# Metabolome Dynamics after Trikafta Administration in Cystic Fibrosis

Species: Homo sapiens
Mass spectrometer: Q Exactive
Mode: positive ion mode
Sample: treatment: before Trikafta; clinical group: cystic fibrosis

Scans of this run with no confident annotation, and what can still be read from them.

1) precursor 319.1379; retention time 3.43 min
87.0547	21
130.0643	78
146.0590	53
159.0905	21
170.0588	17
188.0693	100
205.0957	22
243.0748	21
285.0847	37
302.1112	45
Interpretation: Likely Asn-Trp, NC(=O)CC(N)C(=O)NC(Cc1c[nH]c2ccccc12)C(=O)O or a close isomer (C15H18N4O4, [M+H]+). Likely class: Carboxylic acids and derivatives.
Structure candidates for C15H18N4O4 [M+H]+, most likely first: 71% Asn-Trp, NC(=O)CC(N)C(=O)NC(Cc1c[nH]c2ccccc12)C(=O)O; 29% other
Peak assignments: m/z 87.0547 C3H7N2O+; m/z 130.0643 C9H8N+; m/z 146.0590 C9H8NO+; m/z 159.0905 C10H11N2+; m/z 170.0588 C11H8NO+; m/z 188.0693 C11H10NO2+; m/z 205.0957 C11H13N2O2+; m/z 243.0748 C13H11N2O3+ (C2H8N2O lost); m/z 302.1112 C15H16N3O4+ (NH3 lost)

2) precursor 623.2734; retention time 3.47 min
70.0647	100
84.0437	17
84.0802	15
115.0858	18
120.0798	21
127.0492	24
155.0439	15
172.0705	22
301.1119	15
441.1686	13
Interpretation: Ranked ion formulas (unconfirmed): C25H43N4O14+ 0.73. If right, neutral C25H42N4O14, [M+H]+. If C25H43N4O14+: main product ions: 441.1686 C16H29N2O12+, 172.0705 C6H10N3O3+, 155.0439 C6H7N2O3+, 127.0492 C5H7N2O2+, 120.0798 C8H10N+, 115.0858 C5H11N2O+, 84.0802 C5H10N+, 84.0437 C4H6NO+, 70.0647 C4H8N+. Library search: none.

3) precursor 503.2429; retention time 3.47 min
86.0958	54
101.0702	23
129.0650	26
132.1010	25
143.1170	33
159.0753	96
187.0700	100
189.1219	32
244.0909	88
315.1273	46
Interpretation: C20H35N6O9+; most likely C20H34N6O9 as [M+H]+. No structure assigned.
Peak assignments: m/z 86.0958 C5H12N+; m/z 101.0702 C4H9N2O+; m/z 129.0650 C5H9N2O2+; m/z 132.1010 C6H14NO2+; m/z 143.1170 C7H15N2O+; m/z 159.0753 C6H11N2O3+; m/z 187.0700 C7H11N2O4+; m/z 189.1219 C8H17N2O3+; m/z 244.0909 C9H14N3O5+; m/z 315.1273 C12H19N4O6+

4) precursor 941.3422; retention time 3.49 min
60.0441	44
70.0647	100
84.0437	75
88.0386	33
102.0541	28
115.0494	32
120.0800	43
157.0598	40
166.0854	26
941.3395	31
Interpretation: Small ions: 157.0598 C6H9N2O3+, 120.0800 C8H10N+, 115.0494 C4H7N2O2+, 102.0541 C4H8NO2+, 88.0386 C3H6NO2+, 84.0437 C4H6NO+, 70.0647 C4H8N+, 60.0441 C2H6NO+. Often a marker: 120.0800 (phenylalanine immonium), 84.0437 (glutamate or glutamine fragment), 70.0647 (proline immonium); isomers are possible. Formula: undetermined. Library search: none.

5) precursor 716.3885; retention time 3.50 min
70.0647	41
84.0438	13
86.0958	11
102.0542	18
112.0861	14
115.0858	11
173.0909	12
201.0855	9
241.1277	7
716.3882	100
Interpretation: C30H54N9O11+; most likely C30H53N9O11 as [M+H]+. No structure assigned.
Peak assignments: m/z 70.0647 C4H8N+; m/z 84.0438 C4H6NO+; m/z 86.0958 C5H12N+; m/z 102.0542 C4H8NO2+; m/z 112.0861 C5H10N3+; m/z 115.0858 C5H11N2O+; m/z 173.0909 C7H13N2O3+; m/z 201.0855 C8H13N2O4+; m/z 716.3882 C30H54N9O11+ precursor

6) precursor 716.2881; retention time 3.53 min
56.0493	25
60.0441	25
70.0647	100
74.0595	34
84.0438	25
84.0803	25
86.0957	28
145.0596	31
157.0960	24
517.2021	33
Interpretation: Tentative composition C29H46N7O12S+. This ion alone may not settle the call.
Peak assignments: m/z 56.0493 C3H6N+; m/z 60.0441 C2H6NO+; m/z 70.0647 C4H8N+; m/z 74.0595 C3H8NO+; m/z 84.0438 C4H6NO+; m/z 84.0803 C5H10N+; m/z 86.0957 C5H12N+; m/z 145.0596 C5H9N2O3+; m/z 157.0960 C7H13N2O2+

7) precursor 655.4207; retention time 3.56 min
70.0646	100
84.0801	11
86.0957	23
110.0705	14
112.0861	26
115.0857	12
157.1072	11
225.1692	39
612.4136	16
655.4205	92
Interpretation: Losses from the precursor: HNCO to 612.4136. Small ions: 157.1072 C6H13N4O+, 115.0857 C5H11N2O+, 112.0861 C5H10N3+, 110.0705 C5H8N3+, 86.0957 C5H12N+, 84.0801 C5H10N+, 70.0646 C4H8N+. Often a marker: 86.0957 (leucine or isoleucine immonium), 70.0646 (proline immonium); isomers are possible. Ranked ion formulas (unconfirmed): C37H59N4O4S+ 0.11. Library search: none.

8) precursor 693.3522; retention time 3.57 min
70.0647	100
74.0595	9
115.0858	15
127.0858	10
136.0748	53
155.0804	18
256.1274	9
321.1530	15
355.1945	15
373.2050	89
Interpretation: C31H49N8O10+; most likely C31H48N8O10 as [M+H]+. No structure assigned.
Peak assignments: m/z 70.0647 C4H8N+; m/z 74.0595 C3H8NO+; m/z 115.0858 C5H11N2O+; m/z 127.0858 C6H11N2O+; m/z 136.0748 C8H10NO+; m/z 155.0804 C7H11N2O2+

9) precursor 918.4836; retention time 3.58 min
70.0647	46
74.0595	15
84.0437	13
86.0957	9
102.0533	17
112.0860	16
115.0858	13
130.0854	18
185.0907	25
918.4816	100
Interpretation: Tentative composition C38H68N11O15+.
Peak assignments: m/z 70.0647 C4H8N+; m/z 74.0595 C3H8NO+; m/z 84.0437 C4H6NO+; m/z 86.0957 C5H12N+; m/z 112.0860 C5H10N3+; m/z 115.0858 C5H11N2O+; m/z 130.0854 C6H12NO2+; m/z 185.0907 C8H13N2O3+; m/z 918.4816 C38H68N11O15+ precursor

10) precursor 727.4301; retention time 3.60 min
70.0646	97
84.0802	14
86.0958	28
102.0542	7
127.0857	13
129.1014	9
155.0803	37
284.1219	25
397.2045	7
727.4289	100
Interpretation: Small ions: 129.1014 C6H13N2O+, 127.0857 C6H11N2O+, 102.0542 C4H8NO2+, 86.0958 C5H12N+, 84.0802 C5H10N+, 70.0646 C4H8N+. Often a marker: 86.0958 (leucine or isoleucine immonium), 70.0646 (proline immonium); isomers are possible. Formula: undetermined. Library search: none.

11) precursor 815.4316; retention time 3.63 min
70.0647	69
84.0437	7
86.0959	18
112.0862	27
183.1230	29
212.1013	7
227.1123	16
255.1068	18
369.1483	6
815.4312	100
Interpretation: Tentative composition C33H59N12O12+.
Peak assignments: m/z 70.0647 C4H8N+; m/z 84.0437 C4H6NO+; m/z 86.0959 C5H12N+; m/z 112.0862 C5H10N3+; m/z 183.1230 C8H15N4O+; m/z 212.1013 C9H14N3O3+; m/z 227.1123 C9H15N4O3+; m/z 815.4312 C33H59N12O12+ precursor

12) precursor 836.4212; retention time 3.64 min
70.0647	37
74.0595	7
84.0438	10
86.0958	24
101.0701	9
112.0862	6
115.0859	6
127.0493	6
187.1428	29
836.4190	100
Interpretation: Small ions: 127.0493 C5H7N2O2+, 115.0859 C5H11N2O+, 101.0701 C4H9N2O+, 86.0958 C5H12N+, 84.0438 C4H6NO+, 74.0595 C3H8NO+, 70.0647 C4H8N+. Often a marker: 86.0958 (leucine or isoleucine immonium), 84.0438 (glutamate or glutamine fragment), 70.0647 (proline immonium); isomers are possible. Formula: undetermined. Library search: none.

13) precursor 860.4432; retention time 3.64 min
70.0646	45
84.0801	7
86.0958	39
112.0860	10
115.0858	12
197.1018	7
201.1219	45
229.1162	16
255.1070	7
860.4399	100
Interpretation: Tentative composition C40H62N9O12+. This ion alone may not settle the call.
Peak assignments: m/z 70.0646 C4H8N+; m/z 84.0801 C5H10N+; m/z 86.0958 C5H12N+; m/z 112.0860 C5H10N3+; m/z 115.0858 C5H11N2O+; m/z 197.1018 C8H13N4O2+; m/z 201.1219 C9H17N2O3+; m/z 229.1162 C10H17N2O4+; m/z 860.4399 C40H62N9O12+ precursor

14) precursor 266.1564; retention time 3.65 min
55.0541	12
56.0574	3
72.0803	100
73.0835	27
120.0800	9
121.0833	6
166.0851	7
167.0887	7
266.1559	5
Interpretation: Likely Valylphenylalanine, CC(C)C(N)C(=O)NC(Cc1ccccc1)C(=O)O or a close isomer (C14H20N2O3, [M+H]+). The selected precursor is its M+1 isotope peak.

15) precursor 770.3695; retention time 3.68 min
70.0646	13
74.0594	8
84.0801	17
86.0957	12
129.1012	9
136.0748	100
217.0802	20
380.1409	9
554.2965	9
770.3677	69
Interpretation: C34H56N7O11S+; most likely C34H55N7O11S as [M+H]+. No structure assigned. Likely class: Polypeptides.
Peak assignments: m/z 70.0646 C4H8N+; m/z 74.0594 C3H8NO+; m/z 84.0801 C5H10N+; m/z 86.0957 C5H12N+; m/z 129.1012 C6H13N2O+; m/z 136.0748 C8H10NO+; m/z 217.0802 C8H13N2O5+; m/z 770.3677 C34H56N7O11S+ precursor

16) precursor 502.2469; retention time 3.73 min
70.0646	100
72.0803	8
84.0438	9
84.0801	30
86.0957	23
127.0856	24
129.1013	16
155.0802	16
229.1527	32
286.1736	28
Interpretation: C21H36N5O9+; most likely C21H35N5O9 as [M+H]+. No structure assigned.
Peak assignments: m/z 70.0646 C4H8N+; m/z 72.0803 C4H10N+; m/z 84.0438 C4H6NO+; m/z 84.0801 C5H10N+; m/z 86.0957 C5H12N+; m/z 127.0856 C6H11N2O+; m/z 129.1013 C6H13N2O+; m/z 155.0802 C7H11N2O2+; m/z 229.1527 C11H21N2O3+; m/z 286.1736 C13H24N3O4+

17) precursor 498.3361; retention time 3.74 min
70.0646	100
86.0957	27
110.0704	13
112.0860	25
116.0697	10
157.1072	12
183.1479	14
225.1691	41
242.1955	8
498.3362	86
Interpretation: C23H44N7O5+; most likely C23H43N7O5 as [M+H]+. No structure assigned.
Structure candidates for C23H43N7O5 [M+H]+, most likely first: 4% CCC(C)C(NC(=O)C(N)CCCNC(=N)N)C(=O)NC(C(=O)N1CCCC1C(=O)O)C(C)CC (in silico); 3% CCC(C)C(NC(=O)C(N)CCCNC(=N)N)C(=O)NC(CC(C)C)C(=O)N1CCCC1C(=O)O (in silico); 3% CCC(C)C(NC(=O)C(CC(C)C)NC(=O)C(N)CCCNC(=N)N)C(=O)N1CCCC1C(=O)O (in silico); 90% other
Peak assignments: m/z 70.0646 C4H8N+; m/z 86.0957 C5H12N+; m/z 110.0704 C5H8N3+; m/z 112.0860 C5H10N3+; m/z 116.0697 C5H10NO2+; m/z 157.1072 C6H13N4O+; m/z 183.1479 C10H19N2O+; m/z 225.1691 C11H21N4O+; m/z 242.1955 C11H24N5O+; m/z 498.3362 C23H44N7O5+ precursor

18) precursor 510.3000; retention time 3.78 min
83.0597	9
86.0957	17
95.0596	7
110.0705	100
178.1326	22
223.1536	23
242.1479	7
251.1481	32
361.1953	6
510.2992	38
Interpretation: C23H40N7O6+; most likely C23H39N7O6 as [M+H]+. No structure assigned.
Peak assignments: m/z 83.0597 C4H7N2+; m/z 86.0957 C5H12N+; m/z 95.0596 C5H7N2+; m/z 110.0705 C5H8N3+; m/z 178.1326 C10H16N3+; m/z 242.1479 C11H20N3O3+; m/z 361.1953 C17H25N6O3+; m/z 510.2992 C23H40N7O6+ precursor

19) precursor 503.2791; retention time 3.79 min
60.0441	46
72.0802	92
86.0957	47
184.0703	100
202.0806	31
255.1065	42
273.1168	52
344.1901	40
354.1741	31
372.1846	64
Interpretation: Small ions: 86.0957 C5H12N+, 72.0802 C4H10N+, 60.0441 C2H6NO+. Formula: undetermined. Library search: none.

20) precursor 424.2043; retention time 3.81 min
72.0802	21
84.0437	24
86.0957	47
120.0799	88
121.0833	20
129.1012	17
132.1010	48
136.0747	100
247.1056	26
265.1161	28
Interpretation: Tentatively Glu-Leu-Tyr, CC(C)CC(NC(=O)C(N)CCC(=O)O)C(=O)NC(Cc1ccc(O)cc1)C(=O)O or a related isomer (C20H29N3O7, [M+H]+). Likely class: Polypeptides.
Peak assignments: m/z 72.0802 C4H10N+; m/z 84.0437 C4H6NO+; m/z 86.0957 C5H12N+; m/z 120.0799 C8H10N+; m/z 129.1012 C6H13N2O+; m/z 132.1010 C6H14NO2+; m/z 136.0747 C8H10NO+; m/z 247.1056 C13H15N2O3+; m/z 265.1161 C13H17N2O4+

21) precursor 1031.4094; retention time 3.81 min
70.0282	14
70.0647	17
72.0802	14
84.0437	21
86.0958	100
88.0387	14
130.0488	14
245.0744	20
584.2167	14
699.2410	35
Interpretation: Small ions: 130.0488 C5H8NO3+, 88.0387 C3H6NO2+, 86.0958 C5H12N+, 84.0437 C4H6NO+, 72.0802 C4H10N+, 70.0647 C4H8N+, 70.0282 C3H4NO+. Often a marker: 86.0958 (leucine or isoleucine immonium), 84.0437 (glutamate or glutamine fragment), 70.0647 (proline immonium); isomers are possible. Formula: undetermined. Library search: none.

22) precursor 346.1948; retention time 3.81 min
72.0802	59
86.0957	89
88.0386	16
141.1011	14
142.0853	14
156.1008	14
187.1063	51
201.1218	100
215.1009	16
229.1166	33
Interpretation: Tentatively Asp-Leu-Val, CC(C)CC(NC(=O)C(N)CC(=O)O)C(=O)NC(C(=O)O)C(C)C or a related isomer (C15H27N3O6, [M+H]+).
Structure candidates for C15H27N3O6 [M+H]+, most likely first: 8% Asp-Leu-Val, CC(C)CC(NC(=O)C(N)CC(=O)O)C(=O)NC(C(=O)O)C(C)C; 7% Asp-Ile-Val, CCC(C)C(NC(=O)C(N)CC(=O)O)C(=O)NC(C(=O)O)C(C)C; 85% other
Peak assignments: m/z 72.0802 C4H10N+; m/z 86.0957 C5H12N+; m/z 88.0386 C3H6NO2+; m/z 141.1011 C7H13N2O+; m/z 142.0853 C7H12NO2+; m/z 156.1008 C8H14NO2+; m/z 187.1063 C8H15N2O3+; m/z 201.1218 C9H17N2O3+; m/z 215.1009 C9H15N2O4+; m/z 229.1166 C10H17N2O4+

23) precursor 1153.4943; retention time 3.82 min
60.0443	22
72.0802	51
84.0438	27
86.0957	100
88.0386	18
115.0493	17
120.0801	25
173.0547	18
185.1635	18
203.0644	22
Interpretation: Tentative composition C48H73N12O21+.
Peak assignments: m/z 60.0443 C2H6NO+; m/z 72.0802 C4H10N+; m/z 84.0438 C4H6NO+; m/z 86.0957 C5H12N+; m/z 88.0386 C3H6NO2+; m/z 115.0493 C4H7N2O2+; m/z 120.0801 C8H10N+; m/z 173.0547 C6H9N2O4+; m/z 185.1635 C10H21N2O+; m/z 203.0644 C7H11N2O5+

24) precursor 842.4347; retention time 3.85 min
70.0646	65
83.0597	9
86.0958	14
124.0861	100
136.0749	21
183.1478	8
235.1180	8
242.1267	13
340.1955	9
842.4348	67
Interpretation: C40H60N9O11+; most likely C40H59N9O11 as [M+H]+. No structure assigned.
Peak assignments: m/z 70.0646 C4H8N+; m/z 83.0597 C4H7N2+; m/z 86.0958 C5H12N+; m/z 124.0861 C6H10N3+; m/z 136.0749 C8H10NO+; m/z 183.1478 C10H19N2O+; m/z 235.1180 C11H15N4O2+; m/z 242.1267 C14H16N3O+; m/z 842.4348 C40H60N9O11+ precursor

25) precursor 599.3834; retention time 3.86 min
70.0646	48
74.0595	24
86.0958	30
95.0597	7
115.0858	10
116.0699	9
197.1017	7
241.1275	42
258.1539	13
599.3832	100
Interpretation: C27H51N8O7+; most likely C27H50N8O7 as [M+H]+. No structure assigned. Likely class: Polypeptides.
Peak assignments: m/z 70.0646 C4H8N+; m/z 74.0595 C3H8NO+; m/z 86.0958 C5H12N+; m/z 95.0597 C5H7N2+; m/z 115.0858 C5H11N2O+; m/z 116.0699 C5H10NO2+; m/z 197.1017 C8H13N4O2+; m/z 258.1539 C10H20N5O3+; m/z 599.3832 C27H51N8O7+ precursor

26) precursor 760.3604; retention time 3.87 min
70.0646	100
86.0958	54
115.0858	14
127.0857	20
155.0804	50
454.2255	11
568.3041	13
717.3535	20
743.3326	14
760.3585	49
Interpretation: C31H54N9O11S+; most likely C31H53N9O11S as [M+H]+. No structure assigned.
Peak assignments: m/z 70.0646 C4H8N+; m/z 86.0958 C5H12N+; m/z 115.0858 C5H11N2O+; m/z 127.0857 C6H11N2O+; m/z 155.0804 C7H11N2O2+; m/z 717.3535 C30H53N8O10S+ (HNCO lost); m/z 743.3326 C31H51N8O11S+ (NH3 lost); m/z 760.3585 C31H54N9O11S+ precursor

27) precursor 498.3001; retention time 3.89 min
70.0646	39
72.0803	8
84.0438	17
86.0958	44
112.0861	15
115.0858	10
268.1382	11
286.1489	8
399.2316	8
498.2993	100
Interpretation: C22H40N7O6+; most likely C22H39N7O6 as [M+H]+. No structure assigned.
Structure candidates for C22H39N7O6 [M+H]+, most likely first: 12% CC(C)CC(NC(=O)C(CCCNC(=N)N)NC(=O)C1CCC(=O)N1)C(=O)NC(C(=O)O)C(C)C (in silico); 88% other
Peak assignments: m/z 70.0646 C4H8N+; m/z 72.0803 C4H10N+; m/z 84.0438 C4H6NO+; m/z 86.0958 C5H12N+; m/z 112.0861 C5H10N3+; m/z 115.0858 C5H11N2O+; m/z 268.1382 C11H18N5O3+; m/z 286.1489 C11H20N5O4+; m/z 399.2316 C17H31N6O5+ (C5H9NO lost); m/z 498.2993 C22H40N7O6+ precursor

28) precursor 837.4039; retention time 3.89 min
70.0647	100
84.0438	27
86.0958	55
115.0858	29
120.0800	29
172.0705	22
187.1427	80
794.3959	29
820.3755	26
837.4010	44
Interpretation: Tentative composition C36H57N10O13+. Likely class: Carboxylic acids and derivatives.
Peak assignments: m/z 70.0647 C4H8N+; m/z 84.0438 C4H6NO+; m/z 86.0958 C5H12N+; m/z 115.0858 C5H11N2O+; m/z 120.0800 C8H10N+; m/z 172.0705 C6H10N3O3+; m/z 187.1427 C9H19N2O2+; m/z 794.3959 C35H56N9O12+ (HNCO lost); m/z 820.3755 C36H54N9O13+ (NH3 lost); m/z 837.4010 C36H57N10O13+ precursor

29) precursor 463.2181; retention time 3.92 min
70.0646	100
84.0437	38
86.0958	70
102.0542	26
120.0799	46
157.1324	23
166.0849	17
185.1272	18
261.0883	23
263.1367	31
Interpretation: Small ions: 157.1324 C8H17N2O+, 120.0799 C8H10N+, 102.0542 C4H8NO2+, 86.0958 C5H12N+, 84.0437 C4H6NO+, 70.0646 C4H8N+. Often a marker: 120.0799 (phenylalanine immonium), 86.0958 (leucine or isoleucine immonium), 84.0437 (glutamate or glutamine fragment); isomers are possible. Formula: undetermined. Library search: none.

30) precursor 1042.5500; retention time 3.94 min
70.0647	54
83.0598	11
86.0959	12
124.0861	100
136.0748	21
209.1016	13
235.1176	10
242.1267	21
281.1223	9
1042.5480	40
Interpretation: Small ions: 136.0748 C8H10NO+, 124.0861 C6H10N3+, 86.0959 C5H12N+, 83.0598 C4H7N2+, 70.0647 C4H8N+. Often a marker: 136.0748 (tyrosine immonium), 70.0647 (proline immonium); isomers are possible. Formula: undetermined. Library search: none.

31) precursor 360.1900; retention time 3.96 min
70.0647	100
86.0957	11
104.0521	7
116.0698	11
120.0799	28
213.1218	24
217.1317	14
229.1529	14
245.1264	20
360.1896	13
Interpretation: Likely Phe-Pro-Pro, NC(Cc1ccccc1)C(=O)N1CCCC1C(=O)N1CCCC1C(=O)O or a close isomer (C19H25N3O4, [M+H]+).
Structure candidates for C19H25N3O4 [M+H]+, most likely first: 72% Phe-Pro-Pro, NC(Cc1ccccc1)C(=O)N1CCCC1C(=O)N1CCCC1C(=O)O; 28% other
Peak assignments: m/z 70.0647 C4H8N+; m/z 86.0957 C5H12N+; m/z 116.0698 C5H10NO2+; m/z 120.0799 C8H10N+; m/z 213.1218 C10H17N2O3+; m/z 217.1317 C13H17N2O+; m/z 229.1529 C11H21N2O3+; m/z 245.1264 C14H17N2O2+; m/z 360.1896 C19H26N3O4+ precursor

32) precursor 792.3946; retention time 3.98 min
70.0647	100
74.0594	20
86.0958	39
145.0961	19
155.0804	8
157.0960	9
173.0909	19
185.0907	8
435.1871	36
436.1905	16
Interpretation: C33H59N8O12S+; most likely C33H58N8O12S as [M+H]+. No structure assigned. The selected precursor is its M+1 isotope peak.

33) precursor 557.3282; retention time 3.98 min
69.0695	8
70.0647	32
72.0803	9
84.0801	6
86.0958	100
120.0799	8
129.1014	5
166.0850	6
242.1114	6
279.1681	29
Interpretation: C25H45N6O8+; most likely C25H44N6O8 as [M+H]+. No structure assigned. A better scan would help confirm this.
Peak assignments: m/z 69.0695 C5H9+; m/z 70.0647 C4H8N+; m/z 72.0803 C4H10N+; m/z 84.0801 C5H10N+; m/z 86.0958 C5H12N+; m/z 120.0799 C8H10N+; m/z 129.1014 C6H13N2O+; m/z 166.0850 C9H12NO2+; m/z 242.1114 C10H16N3O4+; m/z 279.1681 C15H23N2O3+

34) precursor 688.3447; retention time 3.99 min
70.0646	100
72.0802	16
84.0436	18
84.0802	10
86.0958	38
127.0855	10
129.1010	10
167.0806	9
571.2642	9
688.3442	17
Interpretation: Small ions: 167.0806 C8H11N2O2+, 86.0958 C5H12N+, 84.0802 C5H10N+, 84.0436 C4H6NO+, 72.0802 C4H10N+, 70.0646 C4H8N+. Often a marker: 86.0958 (leucine or isoleucine immonium), 84.0436 (glutamate or glutamine fragment), 70.0646 (proline immonium); isomers are possible. Formula: undetermined. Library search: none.
